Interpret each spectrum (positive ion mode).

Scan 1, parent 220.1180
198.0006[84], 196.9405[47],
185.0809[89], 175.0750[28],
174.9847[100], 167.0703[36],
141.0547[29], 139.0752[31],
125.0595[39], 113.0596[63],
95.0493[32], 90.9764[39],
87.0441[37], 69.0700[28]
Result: Ion C9H18NO5+, likely [M+NH4]+ of C9H14O5; structure open. (p = 0.97). RT = 47 s.
Peak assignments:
69.0700: C5H9+
87.0441: C4H7O2+
95.0493: C6H7O+
113.0596: C6H9O2+
125.0595: C7H9O2+ (loss of C2H9NO3)
139.0752: C8H11O2+ (loss of CH7NO3)
141.0547: C7H9O3+ (loss of C2H9NO2)
167.0703: C9H11O3+ (loss of 2 H2O + NH3)
185.0809: C9H13O4+ (loss of H2O + NH3)

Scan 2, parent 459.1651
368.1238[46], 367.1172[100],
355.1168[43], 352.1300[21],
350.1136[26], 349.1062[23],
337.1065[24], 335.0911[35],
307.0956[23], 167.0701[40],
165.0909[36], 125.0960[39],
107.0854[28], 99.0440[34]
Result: Best ion formula, uncertain: C24H27O9+. (p = 0.63). RT = 272 s.
Peak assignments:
99.0440: C5H7O2+
107.0854: C8H11+
125.0960: C8H13O+
165.0909: C10H13O2+
167.0701: C9H11O3+
307.0956: C19H15O4+
337.1065: C20H17O5+
349.1062: C21H17O5+
350.1136: C21H18O5+•
352.1300: C21H20O5+•
355.1168: C20H19O6+
367.1172: C21H19O6+ (loss of C3H8O3)

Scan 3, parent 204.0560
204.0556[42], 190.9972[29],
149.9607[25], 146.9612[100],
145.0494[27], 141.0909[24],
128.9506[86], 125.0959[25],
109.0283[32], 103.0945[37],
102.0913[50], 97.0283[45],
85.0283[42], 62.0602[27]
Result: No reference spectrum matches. Formula: undetermined. Fragments with one fitting formula: 141.0909 C8H13O2+, 125.0959 C8H13O+. RT = 23 s

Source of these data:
Mass spectrometer: Q Exactive
Method: C18 positive ESI Q Exactive Plus
Run type: blank
Project: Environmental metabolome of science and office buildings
